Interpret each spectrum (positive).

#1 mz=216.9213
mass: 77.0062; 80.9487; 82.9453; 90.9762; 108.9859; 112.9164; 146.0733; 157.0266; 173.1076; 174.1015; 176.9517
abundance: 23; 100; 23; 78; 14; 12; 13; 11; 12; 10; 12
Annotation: Best ion formula, uncertain: C5H4Cl3O3+. A better scan would help confirm this. It comes off at 9.7 min.

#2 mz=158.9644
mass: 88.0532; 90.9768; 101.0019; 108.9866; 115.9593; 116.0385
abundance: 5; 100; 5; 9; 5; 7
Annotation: Likely salt cluster ion: C2H2O4Na3+. (p = 0.97). It comes off at 9.1 min.

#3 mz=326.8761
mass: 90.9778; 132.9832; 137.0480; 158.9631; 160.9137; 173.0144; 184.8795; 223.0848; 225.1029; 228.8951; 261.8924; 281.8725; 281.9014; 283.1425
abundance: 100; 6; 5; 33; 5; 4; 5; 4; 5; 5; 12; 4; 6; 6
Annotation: Likely salt cluster ion: C2H6O6Cl2Na4K+. (p = 0.97). It comes off at 9.2 min.

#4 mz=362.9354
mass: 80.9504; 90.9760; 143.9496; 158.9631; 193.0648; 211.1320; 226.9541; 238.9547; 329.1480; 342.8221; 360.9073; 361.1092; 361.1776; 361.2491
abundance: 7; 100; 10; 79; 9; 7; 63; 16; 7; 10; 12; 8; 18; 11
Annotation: Reads as inorganic or metal-containing ion. (p = 0.80). It comes off at 9.6 min.

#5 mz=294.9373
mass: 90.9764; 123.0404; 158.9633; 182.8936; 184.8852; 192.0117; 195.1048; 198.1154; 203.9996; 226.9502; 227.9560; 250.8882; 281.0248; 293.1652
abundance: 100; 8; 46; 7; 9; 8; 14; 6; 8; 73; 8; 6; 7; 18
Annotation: Reads as inorganic or metal-containing ion. (p = 0.80). It comes off at 9.4 min.

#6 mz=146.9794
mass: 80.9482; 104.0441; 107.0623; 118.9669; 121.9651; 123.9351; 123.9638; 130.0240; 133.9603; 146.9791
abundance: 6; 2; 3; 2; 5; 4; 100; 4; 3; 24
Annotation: Reads as inorganic or metal-containing ion. (p = 0.80). It comes off at 9.5 min.

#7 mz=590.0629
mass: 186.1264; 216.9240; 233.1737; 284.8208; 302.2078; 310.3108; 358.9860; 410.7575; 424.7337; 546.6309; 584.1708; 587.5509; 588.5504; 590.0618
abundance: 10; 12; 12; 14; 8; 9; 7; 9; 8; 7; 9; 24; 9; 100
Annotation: Reads as inorganic or metal-containing ion. A better scan would help confirm this. (p = 0.75). It comes off at 8.8 min.

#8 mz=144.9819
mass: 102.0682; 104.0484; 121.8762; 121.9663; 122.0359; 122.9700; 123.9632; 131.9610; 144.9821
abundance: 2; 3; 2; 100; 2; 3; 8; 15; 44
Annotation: Reads as inorganic or metal-containing ion. (p = 0.80). It comes off at 9.0 min.

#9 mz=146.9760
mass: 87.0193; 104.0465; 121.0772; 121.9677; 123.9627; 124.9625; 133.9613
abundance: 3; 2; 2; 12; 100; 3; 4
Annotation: Reads as inorganic or metal-containing ion. (p = 0.80). It comes off at 9.2 min.

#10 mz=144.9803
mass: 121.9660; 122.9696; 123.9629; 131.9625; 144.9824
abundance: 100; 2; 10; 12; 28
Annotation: Reads as inorganic or metal-containing ion. (p = 0.80). It comes off at 9.5 min.

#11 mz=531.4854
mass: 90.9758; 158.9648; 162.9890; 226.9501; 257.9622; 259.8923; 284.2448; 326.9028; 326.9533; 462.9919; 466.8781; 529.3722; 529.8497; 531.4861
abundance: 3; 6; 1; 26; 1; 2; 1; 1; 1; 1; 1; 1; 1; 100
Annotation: The ion is C32H64N2NaO2+. This ion alone may not settle the call. It comes off at 9.6 min.

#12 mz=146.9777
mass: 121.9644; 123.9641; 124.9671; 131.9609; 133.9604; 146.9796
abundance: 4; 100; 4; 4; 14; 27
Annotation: Reads as inorganic or metal-containing ion. (p = 0.80). It comes off at 9.3 min.

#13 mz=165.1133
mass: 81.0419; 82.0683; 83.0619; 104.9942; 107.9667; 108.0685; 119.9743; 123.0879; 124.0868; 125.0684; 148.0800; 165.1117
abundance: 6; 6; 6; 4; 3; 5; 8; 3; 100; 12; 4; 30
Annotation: Best ion formula, uncertain: C8H13N4+. A better scan would help confirm this. (p = 0.71). It comes off at 9.5 min.
Fragment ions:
  165.1117 C8H13N4+ precursor
  124.0868 C6H10N3+ (C2H3N lost)

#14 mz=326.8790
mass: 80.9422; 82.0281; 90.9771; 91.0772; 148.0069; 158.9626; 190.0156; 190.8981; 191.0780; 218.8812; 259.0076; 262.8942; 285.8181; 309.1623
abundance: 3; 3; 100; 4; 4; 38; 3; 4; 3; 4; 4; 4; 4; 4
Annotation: Likely salt cluster ion: C2H6O6Cl2Na4K+. (p = 0.97). It comes off at 9.5 min.

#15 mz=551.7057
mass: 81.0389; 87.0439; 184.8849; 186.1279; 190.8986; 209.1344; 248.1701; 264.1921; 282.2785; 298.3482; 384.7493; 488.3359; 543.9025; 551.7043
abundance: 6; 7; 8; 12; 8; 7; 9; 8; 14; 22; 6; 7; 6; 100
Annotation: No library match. Formula: undetermined. Low-mass fragments fit 87.0439 C4H7O2+. It comes off at 8.5 min.

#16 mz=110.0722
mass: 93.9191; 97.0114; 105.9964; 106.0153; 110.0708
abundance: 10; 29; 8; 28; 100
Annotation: The ion is C5H8N3+. A better scan would help confirm this. It comes off at 9.2 min.

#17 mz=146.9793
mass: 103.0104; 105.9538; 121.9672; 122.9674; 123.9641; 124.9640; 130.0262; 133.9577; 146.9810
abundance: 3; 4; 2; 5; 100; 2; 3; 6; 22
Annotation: Reads as inorganic or metal-containing ion. (p = 0.80). It comes off at 9.1 min.

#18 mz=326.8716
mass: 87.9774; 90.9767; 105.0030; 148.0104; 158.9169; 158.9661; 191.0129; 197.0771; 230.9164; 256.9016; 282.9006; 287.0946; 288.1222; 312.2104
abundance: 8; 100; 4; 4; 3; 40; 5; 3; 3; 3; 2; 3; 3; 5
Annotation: Reads as inorganic or metal-containing ion. A better scan would help confirm this. (p = 0.64). It comes off at 9.6 min.

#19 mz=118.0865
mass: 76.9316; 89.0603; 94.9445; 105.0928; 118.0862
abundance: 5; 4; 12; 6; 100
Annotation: Best ion formula, uncertain: C5H12NO2+. It comes off at 8.5 min.

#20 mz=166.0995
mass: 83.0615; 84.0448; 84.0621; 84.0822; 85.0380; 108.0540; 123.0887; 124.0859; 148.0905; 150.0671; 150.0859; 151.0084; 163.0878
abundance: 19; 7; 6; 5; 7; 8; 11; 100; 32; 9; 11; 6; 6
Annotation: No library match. Formula: undetermined. Low-mass fragments fit 84.0448 C4H6NO+, 83.0615 C4H7N2+. It comes off at 8.5 min.

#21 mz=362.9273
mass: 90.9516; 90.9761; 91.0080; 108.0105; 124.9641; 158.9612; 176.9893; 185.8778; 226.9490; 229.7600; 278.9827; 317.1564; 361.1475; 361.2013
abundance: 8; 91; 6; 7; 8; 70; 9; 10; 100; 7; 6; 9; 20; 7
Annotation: Reads as inorganic or metal-containing ion. (p = 0.80). It comes off at 9.5 min.

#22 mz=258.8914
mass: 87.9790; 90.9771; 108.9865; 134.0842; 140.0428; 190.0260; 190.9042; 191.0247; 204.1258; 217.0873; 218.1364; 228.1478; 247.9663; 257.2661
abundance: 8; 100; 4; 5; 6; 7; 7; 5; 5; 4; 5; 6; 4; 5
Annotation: Best ion formula, uncertain: C4HClKN4OS2+. A better scan would help confirm this. Some main peaks are unassigned, so the spectrum may be mixed. It comes off at 9.4 min.

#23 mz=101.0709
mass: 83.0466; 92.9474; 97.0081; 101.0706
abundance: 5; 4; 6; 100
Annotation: C4H9N2O+; most likely C4H8N2O as [M+H]+. No structure assigned. It comes off at 8.7 min.

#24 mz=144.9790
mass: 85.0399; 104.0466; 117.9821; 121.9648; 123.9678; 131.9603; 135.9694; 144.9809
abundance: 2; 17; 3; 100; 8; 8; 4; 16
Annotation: Reads as inorganic or metal-containing ion. (p = 0.80). It comes off at 8.4 min.

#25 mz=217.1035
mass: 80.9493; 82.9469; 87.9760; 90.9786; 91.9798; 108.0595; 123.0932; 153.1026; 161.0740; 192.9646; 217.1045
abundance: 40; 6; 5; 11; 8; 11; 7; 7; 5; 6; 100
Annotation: Reads as inorganic or metal-containing ion. (p = 0.80). It comes off at 9.3 min.

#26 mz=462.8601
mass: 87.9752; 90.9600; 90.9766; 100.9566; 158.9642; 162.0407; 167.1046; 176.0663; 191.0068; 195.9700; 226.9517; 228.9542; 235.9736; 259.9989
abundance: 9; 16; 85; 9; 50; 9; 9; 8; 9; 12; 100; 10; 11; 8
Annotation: Reads as inorganic or metal-containing ion. A better scan would help confirm this. (p = 0.51). It comes off at 9.6 min.

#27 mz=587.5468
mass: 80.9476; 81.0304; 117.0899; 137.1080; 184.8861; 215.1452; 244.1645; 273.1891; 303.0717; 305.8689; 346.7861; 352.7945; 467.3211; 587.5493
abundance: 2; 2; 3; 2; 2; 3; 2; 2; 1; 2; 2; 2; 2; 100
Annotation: Best ion formula, uncertain: C36H72N2NaO2+. This ion alone may not settle the call. It comes off at 8.9 min.

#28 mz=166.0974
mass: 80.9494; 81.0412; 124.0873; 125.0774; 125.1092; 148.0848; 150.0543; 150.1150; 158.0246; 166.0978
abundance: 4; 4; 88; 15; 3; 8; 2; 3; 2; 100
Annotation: Best ion formula, uncertain: C8H12N3O+. A better scan would help confirm this. (p = 0.66). It comes off at 8.5 min.
Ranked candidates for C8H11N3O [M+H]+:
  N-(2,5-dimethylpyrimidin-4-yl)acetamide, CC(=O)Nc1nc(C)ncc1C (in silico), p=0.05
  N-(2,6-dimethylpyrimidin-4-yl)acetamide, CC(=O)Nc1cc(C)nc(C)n1 (in silico), p=0.04
  N-(4,6-dimethylpyrimidin-2-yl)acetamide, CC(=O)Nc1nc(C)cc(C)n1, p=0.04
  not listed, p=0.87
Fragment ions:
  166.0978 C8H12N3O+ precursor
  124.0873 C6H10N3+ (C2H2O lost)

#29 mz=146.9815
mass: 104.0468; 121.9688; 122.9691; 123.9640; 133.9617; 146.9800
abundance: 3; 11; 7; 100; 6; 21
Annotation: Reads as inorganic or metal-containing ion. (p = 0.80). It comes off at 9.3 min.

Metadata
Mass spectrometer: impact
Run type: blank
Method: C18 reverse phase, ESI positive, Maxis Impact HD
Study: Malawi Legume Study
